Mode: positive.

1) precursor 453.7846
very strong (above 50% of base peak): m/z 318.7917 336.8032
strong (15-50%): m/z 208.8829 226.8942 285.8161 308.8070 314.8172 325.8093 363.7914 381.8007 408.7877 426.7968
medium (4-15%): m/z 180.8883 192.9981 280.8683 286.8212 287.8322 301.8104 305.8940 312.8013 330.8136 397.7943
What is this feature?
Likely inorganic or metal-containing ion. (p = 0.80). Retention time: 11.7 min.

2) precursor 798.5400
very strong (above 50% of base peak): m/z 120.9661 164.0083 [C2H8NNaO4P+] 184.0730
strong (15-50%): m/z 67.0547 [C5H7+] 69.0703 [C5H9+] 95.0856 [C7H11+] 145.9978 [C2H6NNaO3P+]
medium (4-15%): m/z 55.0547 [C4H7+] 57.0704 [C4H9+] 69.0340 [C4H5O+] 79.0544 [C6H7+] 81.0699 [C6H9+] 83.0855 [C6H11+] 85.1018 [C6H13+] 86.0962 [C5H12N+] 91.0545 [C7H7+] 93.0700 [C7H9+] 121.1011 [C9H13+] 162.9552 307.2974 [C19H40NaO+] 487.2231 [C25H37NaO6P+] 594.1026
What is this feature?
Tentative composition C45H78NNaO7P+. Likely class: Glycerophospholipids. Another ion of the same compound would help confirm this. (p = 0.80). Retention time: 11.7 min.

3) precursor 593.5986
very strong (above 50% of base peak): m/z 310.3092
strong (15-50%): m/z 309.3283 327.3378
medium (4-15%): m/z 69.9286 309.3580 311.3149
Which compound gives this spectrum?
Ion formula C38H77N2O2+; adduct and structure open. Retention time: 11.5 min.

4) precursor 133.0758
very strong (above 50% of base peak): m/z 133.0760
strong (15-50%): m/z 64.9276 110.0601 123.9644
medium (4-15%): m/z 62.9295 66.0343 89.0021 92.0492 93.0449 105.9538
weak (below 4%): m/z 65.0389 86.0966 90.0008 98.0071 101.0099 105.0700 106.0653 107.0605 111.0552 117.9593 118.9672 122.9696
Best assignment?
Tentative composition C8H9N2+. This spectrum alone may not be enough to confirm it. Some main peaks are unassigned, so the spectrum may be mixed. Retention time: 11.8 min.

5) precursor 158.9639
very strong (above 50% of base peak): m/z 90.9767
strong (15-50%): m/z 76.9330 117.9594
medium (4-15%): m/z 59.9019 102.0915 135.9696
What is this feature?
Likely inorganic or metal-containing ion. (p = 0.80). Retention time: 11.7 min.

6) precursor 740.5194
very strong (above 50% of base peak): m/z 120.9661 164.0083 [C2H8NNaO4P+]
medium (4-15%): m/z 57.0704 [C4H9+] 67.0547 [C5H7+] 81.0702 [C6H9+] 83.0855 [C6H11+] 85.1012 [C6H13+] 95.0856 [C7H11+] 109.1010 [C8H13+] 577.5214 [C37H69O4+] 599.5020 [C37H68NaO4+]
weak (below 4%): m/z 69.0702 71.0858 97.1012 111.1168 123.1166 135.1164 145.9977 195.9704 263.9572 385.3346 702.2911
What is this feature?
Ion C39H76NNaO8P+, likely [M+Na]+ of C39H76NO8P; structure open. Likely class: Glycerophospholipids. (p = 0.88). Retention time: 11.8 min.

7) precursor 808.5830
very strong (above 50% of base peak): m/z 146.9817 [C2H5NaO4P+] 184.0734
strong (15-50%): m/z 86.0965 [C5H12N+]
medium (4-15%): m/z 67.0546 [C5H7+] 69.0702 [C5H9+] 81.0700 [C6H9+] 95.0855 [C7H11+] 625.5172
weak (below 4%): m/z 55.0547 57.0702 71.0730 71.0856 90.9766 97.1011 109.1013 121.1013 125.0001 171.1131 185.0767 350.9358 598.7165 760.5264
What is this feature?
Tentative composition C44H84NNaO8P+. (p = 0.52). Retention time: 11.8 min.

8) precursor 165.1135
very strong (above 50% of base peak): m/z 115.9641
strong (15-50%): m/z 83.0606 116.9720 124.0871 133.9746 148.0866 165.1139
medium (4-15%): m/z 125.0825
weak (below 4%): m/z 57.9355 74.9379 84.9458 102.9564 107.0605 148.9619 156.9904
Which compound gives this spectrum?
Tentative composition C8H13N4+. This scan alone may not settle the call. Some main peaks are unassigned, so the spectrum may be mixed. Retention time: 11.2 min.

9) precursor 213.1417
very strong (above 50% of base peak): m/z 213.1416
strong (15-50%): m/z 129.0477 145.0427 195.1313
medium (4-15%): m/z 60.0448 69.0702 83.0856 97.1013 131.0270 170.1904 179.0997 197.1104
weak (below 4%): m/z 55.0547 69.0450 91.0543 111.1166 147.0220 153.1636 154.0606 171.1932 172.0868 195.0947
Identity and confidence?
Neutral losses: H2O to 195.1313. Small ions: 153.1636 C11H21+, 97.1013 C7H13+, 83.0856 C6H11+, 69.0702 C5H9+, 55.0547 C4H7+. No confident formula. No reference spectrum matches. Retention time: 11.8 min.

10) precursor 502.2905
very strong (above 50% of base peak): m/z 120.9661 164.0082 [C2H8NNaO4P+] 339.2901 [C21H39O3+] 459.2489 [C21H41NaO7P+ loss of C2H5N]
strong (15-50%): m/z 67.0545 [C5H7+] 69.0703 [C5H9+] 81.0699 [C6H9+] 93.0698 [C7H9+] 95.0855 [C7H11+] 361.2737
medium (4-15%): m/z 55.0547 [C4H7+] 57.0339 [C3H5O+] 57.0704 [C4H9+] 83.0858 [C6H11+] 91.0544 [C7H7+] 97.1010 [C7H13+] 107.0858 [C8H11+] 119.0858 [C9H11+] 121.1011 [C9H13+] 133.1015 [C10H13+] 135.1169 [C10H15+] 502.2906 [C23H46NNaO7P+ precursor]
What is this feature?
Ion formula C23H46NNaO7P+; adduct and structure open. Likely class: Glycerophospholipids. (p = 1.00). Retention time: 11.8 min.

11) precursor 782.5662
very strong (above 50% of base peak): m/z 146.9818 [C2H5NaO4P+]
strong (15-50%): m/z 86.0966 [C5H12N+] 184.0735
medium (4-15%): m/z 57.0704 [C4H9+] 67.0547 [C5H7+] 69.0702 [C5H9+] 71.0859 [C5H11+] 81.0700 [C6H9+] 83.0857 [C6H11+] 85.1014 [C6H13+] 95.0857 [C7H11+] 97.1013 [C7H13+] 109.1013 [C8H13+] 389.3055 [C25H41O3+] 390.3076 599.5029
weak (below 4%): m/z 71.0734 93.0702 121.1013 135.1164 391.3118 577.5175
Which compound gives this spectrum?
Ion C42H82NNaO8P+, likely [M+Na]+ of C42H82NO8P; structure open. Likely class: Glycerophospholipids. (p = 0.73). Retention time: 11.7 min.

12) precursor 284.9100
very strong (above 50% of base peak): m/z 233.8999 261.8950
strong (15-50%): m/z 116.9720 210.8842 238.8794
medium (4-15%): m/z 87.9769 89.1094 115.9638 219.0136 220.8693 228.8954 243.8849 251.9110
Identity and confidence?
Likely inorganic or metal-containing ion. (p = 0.80). Retention time: 11.6 min.

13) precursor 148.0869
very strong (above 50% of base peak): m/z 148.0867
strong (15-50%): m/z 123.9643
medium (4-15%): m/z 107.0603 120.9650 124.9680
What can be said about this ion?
Ion formula C8H10N3+; adduct and structure open. This scan alone may not settle the call. Retention time: 11.6 min.

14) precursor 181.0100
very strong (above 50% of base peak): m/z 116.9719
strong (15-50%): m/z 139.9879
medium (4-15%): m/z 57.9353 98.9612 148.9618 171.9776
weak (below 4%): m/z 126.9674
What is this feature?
Likely inorganic or metal-containing ion. (p = 0.80). Retention time: 11.3 min.

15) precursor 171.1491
very strong (above 50% of base peak): m/z 89.0710 [C3H9N2O+ loss of C6H10] 171.1493 [C9H19N2O+ precursor]
strong (15-50%): m/z 72.0448 [C3H6NO+ loss of C6H13N] 116.9718
medium (4-15%): m/z 53.0268 61.9687 83.0856 [C6H11+ loss of C3H8N2O] 109.8853 139.9884
What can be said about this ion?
Tentatively 3-Cyclohexyl-1,1-dimethylurea, CN(C)C(=O)NC1CCCCC1 (C9H18N2O, [M+H]+). (p = 0.57). Retention time: 11.4 min.
Ranked candidates for C9H18N2O [M+H]+: 3-Cyclohexyl-1,1-dimethylurea, CN(C)C(=O)NC1CCCCC1 (0.57); something else (0.43)

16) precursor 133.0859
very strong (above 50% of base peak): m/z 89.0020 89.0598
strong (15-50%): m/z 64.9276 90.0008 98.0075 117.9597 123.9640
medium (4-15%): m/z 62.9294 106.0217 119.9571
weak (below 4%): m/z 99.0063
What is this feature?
Ion formula C6H13O3+; adduct and structure open. Some main peaks are unassigned, so the spectrum may be mixed. Retention time: 11.7 min.

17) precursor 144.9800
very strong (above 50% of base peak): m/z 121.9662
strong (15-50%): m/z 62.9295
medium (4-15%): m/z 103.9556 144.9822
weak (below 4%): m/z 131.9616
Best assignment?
Likely inorganic or metal-containing ion. This scan alone may not settle the call. (p = 0.77). Retention time: 11.7 min.

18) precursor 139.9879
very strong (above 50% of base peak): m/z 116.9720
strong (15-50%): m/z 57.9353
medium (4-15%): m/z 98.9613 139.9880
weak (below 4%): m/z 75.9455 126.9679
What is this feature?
Likely inorganic or metal-containing ion. (p = 0.80). Retention time: 11.3 min.

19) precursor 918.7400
very strong (above 50% of base peak): m/z 293.2107 [C18H29O3+]
strong (15-50%): m/z 67.0546 [C5H7+] 69.0703 [C5H9+] 71.0857 [C5H11+] 81.0701 [C6H9+] 95.0854 [C7H11+]
medium (4-15%): m/z 57.0703 [C4H9+] 79.0546 [C6H7+] 83.0856 [C6H11+] 93.0701 [C7H9+] 99.0806 [C6H11O+] 107.0855 [C8H11+] 109.1013 [C8H13+] 121.1013 [C9H13+] 123.1167 [C9H15+] 135.1169 [C10H15+] 169.1216 [C10H17O2+] 183.1380 [C11H19O2+] 294.2159
weak (below 4%): m/z 97.1013 275.1986 279.2318
What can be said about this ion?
Tentative composition C55H100NO9+. Retention time: 11.6 min.

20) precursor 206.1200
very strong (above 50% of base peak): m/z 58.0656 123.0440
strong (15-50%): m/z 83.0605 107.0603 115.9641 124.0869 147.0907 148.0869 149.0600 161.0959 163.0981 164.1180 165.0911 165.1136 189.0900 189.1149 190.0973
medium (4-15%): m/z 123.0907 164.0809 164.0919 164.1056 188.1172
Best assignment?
Small ions: 58.0656 C3H8N+. No confident formula. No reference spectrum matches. Retention time: 11.8 min.

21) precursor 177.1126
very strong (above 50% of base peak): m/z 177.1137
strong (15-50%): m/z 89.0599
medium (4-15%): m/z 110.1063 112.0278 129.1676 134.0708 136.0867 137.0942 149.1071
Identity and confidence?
Ion formula C8H17O4+; adduct and structure open. This scan alone may not settle the call. Retention time: 11.7 min.

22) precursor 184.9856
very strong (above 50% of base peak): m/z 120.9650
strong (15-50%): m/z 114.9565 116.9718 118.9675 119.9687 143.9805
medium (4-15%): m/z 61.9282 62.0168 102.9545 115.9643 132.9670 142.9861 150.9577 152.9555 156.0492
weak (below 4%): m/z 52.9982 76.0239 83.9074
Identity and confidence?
Likely inorganic or metal-containing ion. (p = 0.80). Retention time: 11.5 min.

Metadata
Organism or sample type: Mus musculus
Instrument: Q Exactive
Preparation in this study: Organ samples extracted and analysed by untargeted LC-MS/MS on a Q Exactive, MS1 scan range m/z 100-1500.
Material: thymus
Sex: female
Data set: ABX 3D Mouse Plates 22-28
Accession: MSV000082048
